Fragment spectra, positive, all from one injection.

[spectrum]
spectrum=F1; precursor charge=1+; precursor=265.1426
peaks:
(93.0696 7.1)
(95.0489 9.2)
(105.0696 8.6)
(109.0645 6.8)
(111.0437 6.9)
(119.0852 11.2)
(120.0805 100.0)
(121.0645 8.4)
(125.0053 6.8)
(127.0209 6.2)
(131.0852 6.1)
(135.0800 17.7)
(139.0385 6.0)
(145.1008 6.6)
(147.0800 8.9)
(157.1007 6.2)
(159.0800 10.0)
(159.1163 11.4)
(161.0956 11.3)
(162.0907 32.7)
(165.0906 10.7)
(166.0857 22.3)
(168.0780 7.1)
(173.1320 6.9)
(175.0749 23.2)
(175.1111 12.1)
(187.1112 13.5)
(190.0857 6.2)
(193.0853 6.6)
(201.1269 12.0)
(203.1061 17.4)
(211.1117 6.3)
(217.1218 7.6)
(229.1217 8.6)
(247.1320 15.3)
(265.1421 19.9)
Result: Mass differences fit H2O to 247.1320, CH2O2 + H2O to 201.1269, C6H10O4 to 119.0852. By mass alone: 173.1320 C13H17+, 159.1163 C12H15+, 157.1007 C12H13+, 145.1008 C11H13+, 139.0385 C7H7O3+, 135.0800 C9H11O+, 131.0852 C10H11+, 121.0645 C8H9O+, 120.0805 C8H10N+, 119.0852 C9H11+, 111.0437 C6H7O2+, 109.0645 C7H9O+, 105.0696 C8H9+, 95.0489 C6H7O+, 93.0696 C7H9+. Commonly read as 120.0805 (phenylalanine immonium), though other structures fit. No confident formula. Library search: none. Elutes at 153 s.

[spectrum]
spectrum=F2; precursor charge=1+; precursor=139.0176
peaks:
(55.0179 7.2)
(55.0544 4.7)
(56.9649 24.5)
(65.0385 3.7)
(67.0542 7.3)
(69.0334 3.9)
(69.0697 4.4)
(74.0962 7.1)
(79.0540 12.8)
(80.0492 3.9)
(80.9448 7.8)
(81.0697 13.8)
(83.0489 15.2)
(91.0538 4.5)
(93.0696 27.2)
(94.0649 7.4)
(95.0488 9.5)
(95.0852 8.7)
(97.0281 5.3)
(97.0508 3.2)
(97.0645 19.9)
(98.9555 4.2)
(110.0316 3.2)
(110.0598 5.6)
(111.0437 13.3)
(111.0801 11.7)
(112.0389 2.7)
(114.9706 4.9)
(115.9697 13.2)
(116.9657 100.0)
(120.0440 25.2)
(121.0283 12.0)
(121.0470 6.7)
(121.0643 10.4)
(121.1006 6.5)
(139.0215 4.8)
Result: No confident formula. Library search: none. Elutes at 153 s.

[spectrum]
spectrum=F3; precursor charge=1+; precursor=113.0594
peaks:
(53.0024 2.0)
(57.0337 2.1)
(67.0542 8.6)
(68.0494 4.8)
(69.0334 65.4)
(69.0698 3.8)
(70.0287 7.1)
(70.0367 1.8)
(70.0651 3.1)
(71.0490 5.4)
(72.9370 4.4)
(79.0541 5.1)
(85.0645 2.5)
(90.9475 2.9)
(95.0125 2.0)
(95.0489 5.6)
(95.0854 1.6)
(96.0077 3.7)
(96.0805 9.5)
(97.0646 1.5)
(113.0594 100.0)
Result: Tentatively (Hydroxyethyl)methacrylate, C=C(C)C(=O)OCCO (C6H10O3, [M+H-H2O]+). Elutes at 158 s.
Chance of each structure for C6H10O3 [M+H-H2O]+: (Hydroxyethyl)methacrylate, C=C(C)C(=O)OCCO 0.66; none of these 0.34
Annotated peaks: 67.0542 C5H7+ loss of CH2O2; 69.0334 C4H5O+ loss of C2H4O; 69.0698 C5H9+ loss of CO2; 71.0490 C4H7O+ loss of C2H2O; 95.0489 C6H7O+ loss of H2O; 113.0594 precursor

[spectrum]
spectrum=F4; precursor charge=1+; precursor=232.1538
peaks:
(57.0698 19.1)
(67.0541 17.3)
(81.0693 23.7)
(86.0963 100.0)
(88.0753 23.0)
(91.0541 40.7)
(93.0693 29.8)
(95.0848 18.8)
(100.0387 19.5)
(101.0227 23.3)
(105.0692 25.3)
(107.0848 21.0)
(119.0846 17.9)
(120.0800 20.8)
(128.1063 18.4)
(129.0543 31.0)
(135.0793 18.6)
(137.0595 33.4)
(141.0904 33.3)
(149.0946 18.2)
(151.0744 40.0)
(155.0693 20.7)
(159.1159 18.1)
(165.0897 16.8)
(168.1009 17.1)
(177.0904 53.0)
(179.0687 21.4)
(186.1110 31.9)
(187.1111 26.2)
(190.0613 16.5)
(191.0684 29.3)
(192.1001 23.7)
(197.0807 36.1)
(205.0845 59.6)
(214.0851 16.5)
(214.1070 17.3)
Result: Best ion formula, uncertain: C11H22NO4+. This scan alone may not settle the call. Elutes at 158 s.
Annotated peaks: 57.0698 C4H9+; 67.0541 C5H7+; 81.0693 C6H9+; 86.0963 C5H12N+; 88.0753 C4H10NO+; 91.0541 C7H7+; 93.0693 C7H9+; 95.0848 C7H11+; 100.0387 C4H6NO2+; 101.0227 C4H5O3+; 105.0692 C8H9+; 107.0848 C8H11+; 119.0846 C9H11+; 120.0800 C8H10N+; 128.1063 C7H14NO+; 129.0543 C6H9O3+; 135.0793 C9H11O+ loss of C2H11NO3; 137.0595 C8H9O2+ loss of C3H13NO2; 141.0904 C8H13O2+ loss of C3H9NO2; 151.0744 C9H11O2+ loss of C2H11NO2; 155.0693 C8H11O3+ loss of C3H11NO; 165.0897 C10H13O2+ loss of CH9NO2; 168.1009 C9H14NO2+ loss of C2H8O2; 186.1110 C9H16NO3+ loss of C2H6O

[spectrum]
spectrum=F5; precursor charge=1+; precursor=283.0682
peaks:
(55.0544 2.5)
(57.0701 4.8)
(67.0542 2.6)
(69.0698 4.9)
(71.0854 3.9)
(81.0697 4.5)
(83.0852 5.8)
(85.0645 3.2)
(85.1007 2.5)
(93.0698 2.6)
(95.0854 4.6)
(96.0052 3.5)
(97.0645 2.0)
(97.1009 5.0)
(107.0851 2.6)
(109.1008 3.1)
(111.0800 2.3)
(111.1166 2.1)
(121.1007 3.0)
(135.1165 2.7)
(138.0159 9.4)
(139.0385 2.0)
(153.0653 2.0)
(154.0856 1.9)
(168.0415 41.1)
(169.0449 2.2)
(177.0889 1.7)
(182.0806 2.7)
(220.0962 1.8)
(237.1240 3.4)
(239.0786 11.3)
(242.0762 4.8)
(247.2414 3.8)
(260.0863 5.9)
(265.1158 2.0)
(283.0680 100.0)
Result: Best ion formula, uncertain: C13H12N2NaO4+. Elutes at 162 s.
Annotated peaks: 55.0544 C4H7+; 67.0542 C5H7+; 69.0698 C5H9+; 81.0697 C6H9+; 85.0645 C5H9O+; 93.0698 C7H9+; 96.0052 C2H3NNaO2+; 97.0645 C6H9O+; 138.0159 C4H5NNaO3+; 139.0385 C7H7O3+; 153.0653 C7H9N2O2+; 168.0415 C9H7NNaO+; 239.0786 C12H12N2NaO2+ loss of CO2; 283.0680 precursor

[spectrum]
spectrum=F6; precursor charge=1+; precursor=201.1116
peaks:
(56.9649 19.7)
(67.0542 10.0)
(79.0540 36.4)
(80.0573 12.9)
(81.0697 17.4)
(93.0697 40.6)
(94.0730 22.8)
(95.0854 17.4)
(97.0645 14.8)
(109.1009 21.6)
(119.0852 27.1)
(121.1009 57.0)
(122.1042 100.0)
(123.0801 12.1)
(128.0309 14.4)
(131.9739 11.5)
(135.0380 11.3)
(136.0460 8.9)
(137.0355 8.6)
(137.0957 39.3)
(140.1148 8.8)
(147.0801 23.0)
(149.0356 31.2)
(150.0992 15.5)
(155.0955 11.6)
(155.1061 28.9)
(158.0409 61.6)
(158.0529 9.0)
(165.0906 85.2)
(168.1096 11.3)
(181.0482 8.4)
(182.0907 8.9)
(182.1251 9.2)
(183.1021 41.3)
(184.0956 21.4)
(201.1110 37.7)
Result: Ion C10H17O4+, likely [M+H]+ of C10H16O4; structure open. Elutes at 163 s.
Annotated peaks: 67.0542 C5H7+; 79.0540 C6H7+; 81.0697 C6H9+; 93.0697 C7H9+; 95.0854 C7H11+; 97.0645 C6H9O+; 109.1009 C8H13+ loss of C2H4O4; 119.0852 C9H11+ loss of CH6O4; 123.0801 C8H11O+ loss of C2H6O3; 137.0957 C9H13O+ loss of CH2O2 + H2O; 147.0801 C10H11O+ loss of 3 H2O; 155.1061 C9H15O2+ loss of CH2O2; 165.0906 C10H13O2+ loss of 2 H2O; 201.1110 precursor

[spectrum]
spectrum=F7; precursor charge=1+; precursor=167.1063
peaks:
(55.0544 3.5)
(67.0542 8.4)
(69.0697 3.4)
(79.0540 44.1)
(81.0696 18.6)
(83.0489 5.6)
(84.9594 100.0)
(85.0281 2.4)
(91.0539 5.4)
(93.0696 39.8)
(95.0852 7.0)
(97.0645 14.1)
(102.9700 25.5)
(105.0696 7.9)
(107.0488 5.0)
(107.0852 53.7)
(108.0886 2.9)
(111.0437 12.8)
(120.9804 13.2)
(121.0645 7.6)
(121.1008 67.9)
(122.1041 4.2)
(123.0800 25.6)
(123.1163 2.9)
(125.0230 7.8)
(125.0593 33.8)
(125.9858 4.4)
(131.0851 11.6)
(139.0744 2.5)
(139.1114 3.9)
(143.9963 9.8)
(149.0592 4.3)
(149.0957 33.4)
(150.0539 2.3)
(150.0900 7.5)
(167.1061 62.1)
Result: Ion formula C10H15O2+; adduct and structure open. Elutes at 163 s.
Annotated peaks: 67.0542 C5H7+; 79.0540 C6H7+ loss of C4H8O2; 81.0696 C6H9+ loss of C4H6O2; 83.0489 C5H7O+ loss of C5H8O; 91.0539 C7H7+ loss of C3H8O2; 93.0696 C7H9+ loss of C3H6O2; 95.0852 C7H11+ loss of C3H4O2; 97.0645 C6H9O+ loss of C4H6O; 105.0696 C8H9+ loss of C2H6O2; 107.0488 C7H7O+ loss of C3H8O; 107.0852 C8H11+ loss of C2H4O2; 111.0437 C6H7O2+ loss of C4H8; 121.0645 C8H9O+ loss of C2H6O; 123.0800 C8H11O+ loss of C2H4O; 125.0593 C7H9O2+ loss of C3H6; 131.0851 C10H11+ loss of 2 H2O; 149.0957 C10H13O+ loss of H2O; 167.1061 precursor

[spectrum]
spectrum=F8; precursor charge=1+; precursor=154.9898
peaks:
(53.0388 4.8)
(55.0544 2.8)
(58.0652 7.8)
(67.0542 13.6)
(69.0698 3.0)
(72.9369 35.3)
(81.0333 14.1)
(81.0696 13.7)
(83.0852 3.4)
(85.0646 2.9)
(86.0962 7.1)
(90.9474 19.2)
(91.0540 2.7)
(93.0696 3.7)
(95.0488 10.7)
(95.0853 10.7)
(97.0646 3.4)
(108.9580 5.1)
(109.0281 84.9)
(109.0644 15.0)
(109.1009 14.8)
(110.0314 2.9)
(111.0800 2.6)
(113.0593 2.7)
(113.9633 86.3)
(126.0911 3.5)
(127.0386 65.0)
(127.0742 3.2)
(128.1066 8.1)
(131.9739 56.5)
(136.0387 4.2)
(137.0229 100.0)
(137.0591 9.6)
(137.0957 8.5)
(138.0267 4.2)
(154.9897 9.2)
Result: Likely iron adduct ion: FeC4H7N2O+. Elutes at 163 s.

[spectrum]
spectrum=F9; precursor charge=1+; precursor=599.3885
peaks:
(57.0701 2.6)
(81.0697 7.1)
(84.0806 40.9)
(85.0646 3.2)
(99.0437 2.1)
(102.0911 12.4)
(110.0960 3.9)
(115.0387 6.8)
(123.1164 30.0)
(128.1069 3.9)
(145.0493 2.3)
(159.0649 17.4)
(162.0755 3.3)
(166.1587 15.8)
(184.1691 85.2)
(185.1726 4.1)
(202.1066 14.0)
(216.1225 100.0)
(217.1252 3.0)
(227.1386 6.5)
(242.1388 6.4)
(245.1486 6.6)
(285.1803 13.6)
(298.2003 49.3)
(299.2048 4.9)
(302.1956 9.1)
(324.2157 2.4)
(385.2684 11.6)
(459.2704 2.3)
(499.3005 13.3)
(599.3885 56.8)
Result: Best ion formula, uncertain: C31H55N2O9+. Elutes at 164 s.
Annotated peaks: 81.0697 C6H9+; 84.0806 C5H10N+; 102.0911 C5H12NO+; 115.0387 C5H7O3+; 123.1164 C9H15+; 159.0649 C7H11O4+; 166.1587 C11H20N+; 184.1691 C11H22NO+; 202.1066 C9H16NO4+; 216.1225 C10H18NO4+; 227.1386 C11H19N2O3+; 242.1388 C12H20NO4+; 245.1486 C11H21N2O4+; 285.1803 C14H25N2O4+; 298.2003 C16H28NO4+; 302.1956 C15H28NO5+; 385.2684 C20H37N2O5+; 499.3005 C25H43N2O8+; 599.3885 precursor

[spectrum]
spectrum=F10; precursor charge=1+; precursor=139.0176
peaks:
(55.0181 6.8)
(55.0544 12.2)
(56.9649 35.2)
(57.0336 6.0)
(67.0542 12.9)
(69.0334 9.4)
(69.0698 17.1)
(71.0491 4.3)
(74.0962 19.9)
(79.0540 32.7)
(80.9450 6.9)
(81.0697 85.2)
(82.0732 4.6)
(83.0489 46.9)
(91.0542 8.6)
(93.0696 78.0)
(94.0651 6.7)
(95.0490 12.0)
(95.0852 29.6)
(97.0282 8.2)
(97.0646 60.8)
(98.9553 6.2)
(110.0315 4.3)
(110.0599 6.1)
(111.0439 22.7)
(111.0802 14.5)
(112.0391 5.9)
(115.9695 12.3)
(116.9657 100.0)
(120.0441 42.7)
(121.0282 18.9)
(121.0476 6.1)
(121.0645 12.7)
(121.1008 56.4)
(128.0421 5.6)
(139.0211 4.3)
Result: By mass alone: 57.0336 C3H5O+, 55.0544 C4H7+. No confident formula. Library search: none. Elutes at 164 s.

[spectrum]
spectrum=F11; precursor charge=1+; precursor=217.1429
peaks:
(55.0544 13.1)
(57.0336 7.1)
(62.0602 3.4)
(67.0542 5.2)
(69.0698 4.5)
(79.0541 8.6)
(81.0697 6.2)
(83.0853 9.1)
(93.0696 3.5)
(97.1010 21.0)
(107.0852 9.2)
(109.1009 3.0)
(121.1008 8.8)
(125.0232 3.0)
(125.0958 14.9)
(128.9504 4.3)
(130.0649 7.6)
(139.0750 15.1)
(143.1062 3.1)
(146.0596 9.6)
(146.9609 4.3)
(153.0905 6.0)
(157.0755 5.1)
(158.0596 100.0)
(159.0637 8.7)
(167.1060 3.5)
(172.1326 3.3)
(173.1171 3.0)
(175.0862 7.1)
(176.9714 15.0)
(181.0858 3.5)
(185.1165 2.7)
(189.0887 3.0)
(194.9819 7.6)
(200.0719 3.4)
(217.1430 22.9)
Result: Ion formula C11H21O4+; adduct and structure open. This scan alone may not settle the call. Much of the strong signal is not assigned to this ion. Elutes at 168 s.

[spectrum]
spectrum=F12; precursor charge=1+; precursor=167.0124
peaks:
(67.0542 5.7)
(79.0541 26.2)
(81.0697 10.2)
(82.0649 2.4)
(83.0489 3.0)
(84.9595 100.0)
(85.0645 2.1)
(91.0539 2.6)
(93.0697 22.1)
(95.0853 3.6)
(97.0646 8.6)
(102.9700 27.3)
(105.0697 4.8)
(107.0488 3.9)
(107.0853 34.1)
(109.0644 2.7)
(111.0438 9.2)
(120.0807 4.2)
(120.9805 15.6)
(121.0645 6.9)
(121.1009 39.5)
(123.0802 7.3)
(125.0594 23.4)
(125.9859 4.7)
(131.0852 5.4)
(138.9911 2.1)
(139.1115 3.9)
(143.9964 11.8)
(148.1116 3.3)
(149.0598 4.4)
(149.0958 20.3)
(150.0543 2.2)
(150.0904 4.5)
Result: Likely calcium adduct ion: CaC5H7N2O2+. This scan alone may not settle the call. Elutes at 168 s.

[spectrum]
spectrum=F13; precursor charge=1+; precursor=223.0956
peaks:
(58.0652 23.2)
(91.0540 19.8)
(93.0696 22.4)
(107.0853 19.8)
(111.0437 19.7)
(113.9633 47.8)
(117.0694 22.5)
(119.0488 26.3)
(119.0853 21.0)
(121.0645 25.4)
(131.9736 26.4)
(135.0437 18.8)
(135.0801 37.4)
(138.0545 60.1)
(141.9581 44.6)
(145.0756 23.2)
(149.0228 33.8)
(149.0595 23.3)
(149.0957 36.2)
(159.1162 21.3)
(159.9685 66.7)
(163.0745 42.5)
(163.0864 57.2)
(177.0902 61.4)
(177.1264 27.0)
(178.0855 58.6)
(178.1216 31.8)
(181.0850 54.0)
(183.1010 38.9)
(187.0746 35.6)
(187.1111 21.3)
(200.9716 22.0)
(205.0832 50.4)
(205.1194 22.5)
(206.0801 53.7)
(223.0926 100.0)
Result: Mass differences fit C2H2O to 181.0850, CH2O2 to 177.0902, C2H4O2 to 163.0745, C2H2O3 to 149.0957. By mass alone: 149.0957 C10H13O+, 145.0756 C9H9N2+, 135.0801 C9H11O+, 121.0645 C8H9O+, 119.0853 C9H11+, 117.0694 C9H9+, 111.0437 C6H7O2+, 107.0853 C8H11+, 93.0696 C7H9+, 91.0540 C7H7+, 58.0652 C3H8N+. Commonly read as 91.0540 (benzyl or tropylium), though other structures fit. No confident formula. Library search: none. Elutes at 172 s.

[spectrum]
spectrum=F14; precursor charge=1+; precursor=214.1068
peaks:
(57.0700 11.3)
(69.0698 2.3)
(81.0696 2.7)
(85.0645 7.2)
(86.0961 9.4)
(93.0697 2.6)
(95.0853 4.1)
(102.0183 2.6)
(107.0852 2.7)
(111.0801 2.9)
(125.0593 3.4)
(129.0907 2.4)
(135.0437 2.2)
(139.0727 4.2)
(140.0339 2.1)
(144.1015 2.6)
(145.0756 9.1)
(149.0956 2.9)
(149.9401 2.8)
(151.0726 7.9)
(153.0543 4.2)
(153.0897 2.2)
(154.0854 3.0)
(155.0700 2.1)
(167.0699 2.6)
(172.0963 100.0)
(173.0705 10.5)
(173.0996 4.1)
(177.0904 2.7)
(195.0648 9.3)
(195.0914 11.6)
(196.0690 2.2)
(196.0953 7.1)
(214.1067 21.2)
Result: Ion C10H16NO4+, likely [M+H]+ of C10H15NO4; structure open. Elutes at 173 s.
Annotated peaks: 57.0700 C4H9+; 85.0645 C5H9O+; 86.0961 C5H12N+; 95.0853 C7H11+; 153.0543 C8H9O3+ loss of C2H7NO; 172.0963 C8H14NO3+ loss of C2H2O; 196.0953 C10H14NO3+ loss of H2O; 214.1067 precursor

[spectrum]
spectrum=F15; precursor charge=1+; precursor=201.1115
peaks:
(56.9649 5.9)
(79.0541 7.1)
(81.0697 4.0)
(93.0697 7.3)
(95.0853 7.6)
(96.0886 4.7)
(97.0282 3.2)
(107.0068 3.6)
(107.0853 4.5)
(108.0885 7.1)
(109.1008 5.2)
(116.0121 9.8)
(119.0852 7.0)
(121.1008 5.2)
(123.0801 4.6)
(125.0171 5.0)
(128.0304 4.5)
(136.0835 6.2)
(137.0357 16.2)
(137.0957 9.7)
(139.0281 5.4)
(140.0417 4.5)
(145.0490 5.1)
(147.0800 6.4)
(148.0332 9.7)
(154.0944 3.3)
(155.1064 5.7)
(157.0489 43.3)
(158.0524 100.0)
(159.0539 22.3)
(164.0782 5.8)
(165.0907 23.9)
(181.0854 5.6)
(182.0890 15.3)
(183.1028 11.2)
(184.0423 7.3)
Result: Ion C10H17O4+, likely [M+H]+ of C10H16O4; structure open. Elutes at 174 s.

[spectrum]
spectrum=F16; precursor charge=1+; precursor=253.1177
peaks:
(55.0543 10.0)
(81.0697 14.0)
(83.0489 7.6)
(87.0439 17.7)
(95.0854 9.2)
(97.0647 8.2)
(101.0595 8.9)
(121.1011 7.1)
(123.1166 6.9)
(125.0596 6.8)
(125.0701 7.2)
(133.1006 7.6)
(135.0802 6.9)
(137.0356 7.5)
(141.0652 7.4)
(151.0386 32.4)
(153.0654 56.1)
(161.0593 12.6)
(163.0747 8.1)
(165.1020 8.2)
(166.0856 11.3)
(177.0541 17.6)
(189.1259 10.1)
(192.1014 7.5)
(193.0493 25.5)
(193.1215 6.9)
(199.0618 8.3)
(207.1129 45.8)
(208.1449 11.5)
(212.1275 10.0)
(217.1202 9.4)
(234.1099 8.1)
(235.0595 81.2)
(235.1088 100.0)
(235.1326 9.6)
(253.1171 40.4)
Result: Ion formula C12H17N2O4+; adduct and structure open. Elutes at 177 s.
Annotated peaks: 55.0543 C4H7+; 81.0697 C6H9+; 83.0489 C5H7O+; 87.0439 C4H7O2+; 95.0854 C7H11+; 97.0647 C6H9O+; 101.0595 C5H9O2+; 123.1166 C9H15+; 125.0596 C7H9O2+; 125.0701 C6H9N2O+; 133.1006 C10H13+; 135.0802 C9H11O+; 141.0652 C6H9N2O2+; 151.0386 C8H7O3+; 153.0654 C7H9N2O2+; 161.0593 C10H9O2+ loss of C2H8N2O2; 163.0747 C10H11O2+ loss of C2H6N2O2; 165.1020 C9H13N2O+ loss of C3H4O3; 166.0856 C9H12NO2+ loss of C3H5NO2; 177.0541 C10H9O3+ loss of C2H8N2O; 192.1014 C11H14NO2+ loss of CH3NO2; 193.0493 C10H9O4+ loss of C2H8N2; 207.1129 C11H15N2O2+ loss of CH2O2; 253.1171 precursor

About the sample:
Source: Alternaria
Acquired on: Q Exactive
Sample metadata: material: fungal culture extract; extract: ethyl acetate; method: C18 reverse phase, positive ESI, Q Exactive; time: 3 weeks
Data set: Chemical and Genetic Fungal Diversity
Tags: LCMS, ALTERNARIA
Repository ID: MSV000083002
